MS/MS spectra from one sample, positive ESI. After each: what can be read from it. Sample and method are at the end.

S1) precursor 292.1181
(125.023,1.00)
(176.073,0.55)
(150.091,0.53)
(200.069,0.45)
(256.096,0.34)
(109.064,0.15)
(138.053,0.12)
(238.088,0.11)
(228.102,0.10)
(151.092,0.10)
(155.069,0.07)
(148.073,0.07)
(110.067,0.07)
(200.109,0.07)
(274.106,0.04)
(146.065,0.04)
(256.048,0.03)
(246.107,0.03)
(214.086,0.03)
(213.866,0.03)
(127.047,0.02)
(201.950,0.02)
Precursor loses 2 H2O to 256.096, CH2O2 + H2O to 228.102. C15H18NO5+; most likely C15H17NO5 as [M+H]+. No structure assigned. Confidence 0.86. Retention 89 s.

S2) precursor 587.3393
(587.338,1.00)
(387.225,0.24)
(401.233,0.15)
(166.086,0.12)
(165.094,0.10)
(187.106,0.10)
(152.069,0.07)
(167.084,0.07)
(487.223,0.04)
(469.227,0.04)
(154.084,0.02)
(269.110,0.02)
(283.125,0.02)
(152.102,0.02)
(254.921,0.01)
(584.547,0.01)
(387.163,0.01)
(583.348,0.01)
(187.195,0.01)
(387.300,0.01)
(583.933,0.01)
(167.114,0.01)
Likely desmethylenylnocardamine, O=C1CCC(=O)N(O)CCCCCNC(=O)CCC(=O)N(O)CCCCNC(=O)CCC(=O)N(O)CCCCCN1 (C26H46N6O9, [M+H]+). Confidence 0.83. Retention 110 s.
Possible structures for C26H46N6O9 [M+H]+ (probability): 83% desmethylenylnocardamine, O=C1CCC(=O)N(O)CCCCCNC(=O)CCC(=O)N(O)CCCCNC(=O)CCC(=O)N(O)CCCCCN1 | 17% something else

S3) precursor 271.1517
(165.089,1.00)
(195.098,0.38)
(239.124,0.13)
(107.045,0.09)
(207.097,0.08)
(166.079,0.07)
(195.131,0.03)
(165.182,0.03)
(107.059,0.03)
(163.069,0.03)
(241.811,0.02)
Precursor loses CH4O to 239.124. Retention 113 s.

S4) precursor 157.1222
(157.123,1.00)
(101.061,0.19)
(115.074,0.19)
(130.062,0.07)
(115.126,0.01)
Precursor loses C3H6 to 115.074. Best ion formula, uncertain: C9H17O2+. A better scan would help confirm this. Retention 115 s.

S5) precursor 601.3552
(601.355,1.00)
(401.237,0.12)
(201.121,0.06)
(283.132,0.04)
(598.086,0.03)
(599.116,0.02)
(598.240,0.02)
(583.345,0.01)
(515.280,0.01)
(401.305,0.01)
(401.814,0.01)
Precursor loses H2O to 583.345. Peaks explained: 583.345 C27H47N6O8+, 515.280 C22H39N6O8+, 283.132 C18H19O3+. [M+H]+ of C27H48N6O9; best candidate, uncertain: deferrioxamine E, O=C1CCC(O)=NCCCCCN(O)C(=O)CCC(O)=NCCCCCN(O)C(=O)CCC(O)=NCCCCCN1O. Confidence 0.53. Retention 117 s.
Possible structures for C27H48N6O9 [M+H]+ (probability): 53% deferrioxamine E, O=C1CCC(O)=NCCCCCN(O)C(=O)CCC(O)=NCCCCCN(O)C(=O)CCC(O)=NCCCCCN1O | 47% something else

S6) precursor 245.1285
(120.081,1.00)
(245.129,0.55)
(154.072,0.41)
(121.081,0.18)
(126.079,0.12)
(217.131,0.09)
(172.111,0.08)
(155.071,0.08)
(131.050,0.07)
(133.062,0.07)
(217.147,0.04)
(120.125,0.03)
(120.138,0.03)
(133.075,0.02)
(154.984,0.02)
C14H17N2O2+; most likely C14H16N2O2 as [M+H]+. No structure assigned. Confidence 0.89. Retention 121 s.
Possible structures for C14H16N2O2 [M+H]+ (probability): 39% cyclo(L-Phe-D-Pro), O=C1NC(Cc2ccccc2)C(=O)N2CCCC12 | 61% something else

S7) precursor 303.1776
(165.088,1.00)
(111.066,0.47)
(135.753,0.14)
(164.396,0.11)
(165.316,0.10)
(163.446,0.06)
Best ion formula, uncertain: C11H23N6O4+. A better scan would help confirm this. Confidence 0.89. Retention 122 s.

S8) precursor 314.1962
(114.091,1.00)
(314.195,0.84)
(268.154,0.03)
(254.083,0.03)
Best ion formula, uncertain: C16H28NO5+. A better scan would help confirm this. Confidence 0.88. Retention 123 s.

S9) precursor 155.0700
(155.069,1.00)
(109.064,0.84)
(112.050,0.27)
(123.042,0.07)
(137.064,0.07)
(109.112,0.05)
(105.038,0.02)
Precursor loses CH2O2 to 109.064. C8H11O3+; most likely C8H10O3 as [M+H]+. No structure assigned. Confidence 0.85. Retention 133 s.
Possible structures for C8H10O3 [M+H]+ (probability): 20% 2,6-Dihydroxy-4-Methoxytoluene, COc1cc(O)c(C)c(O)c1 | 80% something else

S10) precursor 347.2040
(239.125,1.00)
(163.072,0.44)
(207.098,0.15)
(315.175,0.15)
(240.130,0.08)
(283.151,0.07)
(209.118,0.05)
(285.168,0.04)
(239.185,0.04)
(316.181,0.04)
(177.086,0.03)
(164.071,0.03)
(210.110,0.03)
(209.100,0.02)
Precursor loses CH4O to 315.175. [M+H]+ of C13H26N6O5; best candidate, uncertain: COCNc1nc(N(COC)COC)nc(N(COC)COC)n1. Likely class: Triazines. Confidence 0.68. Retention 142 s.
Possible structures for C13H26N6O5 [M+H]+ (probability): 68% COCNc1nc(N(COC)COC)nc(N(COC)COC)n1 | 32% something else

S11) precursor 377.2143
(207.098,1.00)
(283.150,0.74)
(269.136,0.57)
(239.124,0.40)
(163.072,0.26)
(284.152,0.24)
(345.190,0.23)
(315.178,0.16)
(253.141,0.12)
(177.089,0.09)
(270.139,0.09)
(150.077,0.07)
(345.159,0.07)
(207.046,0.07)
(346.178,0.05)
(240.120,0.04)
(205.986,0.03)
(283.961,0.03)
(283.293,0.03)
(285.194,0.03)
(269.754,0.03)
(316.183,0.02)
Likely COCN(CO)c1nc(N(COC)COC)nc(N(COC)COC)n1 (C14H28N6O6, [M+H]+). Confidence 0.76. Retention 146 s.
Possible structures for C14H28N6O6 [M+H]+ (probability): 76% COCN(CO)c1nc(N(COC)COC)nc(N(COC)COC)n1 | 5% COCN(COC)c1nc(N(COC)COC)nc(N(COC)OC)n1 | 19% something else

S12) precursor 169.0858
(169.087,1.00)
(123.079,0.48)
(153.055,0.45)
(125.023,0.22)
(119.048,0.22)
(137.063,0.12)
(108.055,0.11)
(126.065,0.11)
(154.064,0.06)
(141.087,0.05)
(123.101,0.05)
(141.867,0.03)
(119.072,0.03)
Precursor loses CH2O2 to 123.079. Low-mass fragments fit 153.055 C8H9O3+. Ranked ion formulas (unconfirmed): C9H13O3+ 0.90. Top candidate: [M+H]+ of C9H12O3. Retention 157 s.

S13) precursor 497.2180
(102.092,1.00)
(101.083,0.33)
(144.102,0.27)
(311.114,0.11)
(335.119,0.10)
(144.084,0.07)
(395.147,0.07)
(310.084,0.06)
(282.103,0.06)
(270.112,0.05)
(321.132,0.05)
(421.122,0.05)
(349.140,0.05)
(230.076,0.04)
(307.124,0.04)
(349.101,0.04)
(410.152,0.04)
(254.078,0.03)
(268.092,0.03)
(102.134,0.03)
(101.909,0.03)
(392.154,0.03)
C29H29N4O4+; most likely C29H28N4O4 as [M+H]+. No structure assigned. A better scan would help confirm this. Confidence 0.72. Retention 159 s.
Possible structures for C29H28N4O4 [M+H]+ (probability): 12% 4'-N-methyl-5'-hydroxystaurosporine, COC1C(N(C)C)C(O)C2OC1(C)n1c3ccccc3c3c4c(c5c6ccccc6n2c5c31)C(=O)NC4 | 3% COC1C(N(C)C)CC2OC1(C)n1c3ccccc3c3c4c(c5c6ccccc6n2c5c31)C(=O)NC4O (in silico) | 85% something else

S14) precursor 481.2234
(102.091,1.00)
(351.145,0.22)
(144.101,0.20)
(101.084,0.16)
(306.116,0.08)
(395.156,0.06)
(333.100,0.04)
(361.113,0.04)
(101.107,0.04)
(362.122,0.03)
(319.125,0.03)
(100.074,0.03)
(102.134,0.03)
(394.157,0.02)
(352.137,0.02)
C29H29N4O3+; most likely C29H28N4O3 as [M+H]+. No structure assigned. A better scan would help confirm this. Confidence 0.76. Retention 161 s.
Possible structures for C29H28N4O3 [M+H]+ (probability): 37% N,N-Dimethylstaurosporine, COC1C(N(C)C)CC2OC1(C)n1c3ccccc3c3c4c(c5c6ccccc6n2c5c31)C(=O)NC4 | 63% something else

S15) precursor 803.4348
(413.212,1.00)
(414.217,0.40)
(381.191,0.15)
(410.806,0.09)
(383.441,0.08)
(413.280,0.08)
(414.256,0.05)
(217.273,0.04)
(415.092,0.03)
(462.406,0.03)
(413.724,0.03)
[2M+Na]+ of C15H30N6O6; best candidate, uncertain: Hexa(methoxymethyl)melamine, COCN(COC)c1nc(N(COC)COC)nc(N(COC)COC)n1. This ion alone may not settle the call. Confidence 0.57. Retention 169 s.

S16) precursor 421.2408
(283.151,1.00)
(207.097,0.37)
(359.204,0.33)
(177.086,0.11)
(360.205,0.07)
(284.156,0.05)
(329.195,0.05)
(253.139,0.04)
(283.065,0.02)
Peaks explained: 359.204 C14H27N6O5+, 283.151 C10H23N2O7+. Likely COCOCN(COC)c1nc(N(COC)COC)nc(N(COC)COC)n1 (C16H32N6O7, [M+H]+). Likely class: Organonitrogen compounds. Confidence 0.74. Retention 172 s.
Possible structures for C16H32N6O7 [M+H]+ (probability): 74% COCOCN(COC)c1nc(N(COC)COC)nc(N(COC)COC)n1 | 26% something else

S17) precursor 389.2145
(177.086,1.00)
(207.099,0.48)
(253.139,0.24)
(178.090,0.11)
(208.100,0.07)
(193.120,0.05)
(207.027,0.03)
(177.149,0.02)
C15H29N6O6+; most likely C15H28N6O6 as [M+H]+. No structure assigned. Confidence 0.86. Retention 176 s.
Possible structures for C15H28N6O6 [M+H]+ (probability): 10% COCN(COC)c1nc(N(COC)COC)nc(N2COC(C)OC2)n1 | 3% COCN(COC)c1nc(N(COC)COC)nc(N(COC)C(C)=O)n1 (in silico) | 87% something else

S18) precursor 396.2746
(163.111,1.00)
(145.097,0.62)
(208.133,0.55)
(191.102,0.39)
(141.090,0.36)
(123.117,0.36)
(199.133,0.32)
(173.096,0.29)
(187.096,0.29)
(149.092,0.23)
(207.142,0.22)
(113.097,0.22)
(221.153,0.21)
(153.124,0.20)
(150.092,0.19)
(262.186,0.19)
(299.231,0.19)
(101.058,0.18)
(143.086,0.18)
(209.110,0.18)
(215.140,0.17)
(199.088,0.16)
Fragment formulas: 208.133 C12H18NO2+, 199.133 C11H19O3+, 173.096 C12H13O+, 163.111 C11H15O+, 141.090 C8H13O2+, 123.117 C9H15+. C22H38NO5+; most likely C22H37NO5 as [M+H]+. No structure assigned. Confidence 0.79. Retention 179 s.
Possible structures for C22H37NO5 [M+H]+ (probability): 25% Saliniketal A, CC(=CC=CC(C)C(O)C(C)C(O)C(C)C1OC2(C)CCC(O2)C1C)C(N)=O | 75% something else

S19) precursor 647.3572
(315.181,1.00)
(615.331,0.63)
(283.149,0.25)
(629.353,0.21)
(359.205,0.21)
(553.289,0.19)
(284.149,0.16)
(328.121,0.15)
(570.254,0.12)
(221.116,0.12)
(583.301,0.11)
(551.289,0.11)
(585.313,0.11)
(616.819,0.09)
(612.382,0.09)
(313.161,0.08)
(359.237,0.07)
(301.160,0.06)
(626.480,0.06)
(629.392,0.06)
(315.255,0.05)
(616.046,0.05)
Precursor loses CH4O to 615.331. Best ion formula, uncertain: C40H47N4O4+. A better scan would help confirm this. Confidence 0.74. Retention 189 s.
Possible structures for C40H46N4O4 [M+H]+ (probability): 12% CCC12C=CCN3CCC4(c5ccccc5NC45OC4(CC)CC67CC(C(=O)OC)=C8Nc9ccccc9C8(CCN6C4C5C1)C7O)C32 | 88% something else

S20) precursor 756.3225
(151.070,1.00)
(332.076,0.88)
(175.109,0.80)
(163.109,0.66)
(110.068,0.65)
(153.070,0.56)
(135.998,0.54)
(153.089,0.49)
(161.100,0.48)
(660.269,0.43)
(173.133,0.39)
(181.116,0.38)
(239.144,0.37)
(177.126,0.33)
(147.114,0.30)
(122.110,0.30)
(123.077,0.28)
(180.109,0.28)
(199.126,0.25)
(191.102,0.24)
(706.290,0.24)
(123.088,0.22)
Low-mass fragments fit 173.133 C13H17+. Retention 206 s.

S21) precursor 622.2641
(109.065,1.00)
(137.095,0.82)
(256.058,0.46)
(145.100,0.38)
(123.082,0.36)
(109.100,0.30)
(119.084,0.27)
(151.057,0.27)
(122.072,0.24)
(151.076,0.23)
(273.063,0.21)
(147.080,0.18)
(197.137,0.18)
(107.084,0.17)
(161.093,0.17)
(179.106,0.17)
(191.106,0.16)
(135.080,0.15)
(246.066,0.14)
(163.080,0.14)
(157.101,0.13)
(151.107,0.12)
Low-mass fragments fit 157.101 C12H13+, 151.107 C5H15N2O3+. Retention 208 s.

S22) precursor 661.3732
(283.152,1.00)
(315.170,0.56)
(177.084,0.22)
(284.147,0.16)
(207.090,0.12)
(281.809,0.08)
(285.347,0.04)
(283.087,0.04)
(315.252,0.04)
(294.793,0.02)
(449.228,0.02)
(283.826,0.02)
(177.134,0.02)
Best ion formula, uncertain: C40H53O8+. A better scan would help confirm this. Confidence 0.76. Retention 212 s.

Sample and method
Organism or sample type: Salinispora arenicola
Instrument: 6520 Quadrupole Time-of-Flight LC/MS
Sample: extract: ethyl acetate; strain: CNH_643; medium: A1 medium; time: day 12; setting: isolation site: Sea of Cortez
Title: Salinispora chemotyping project
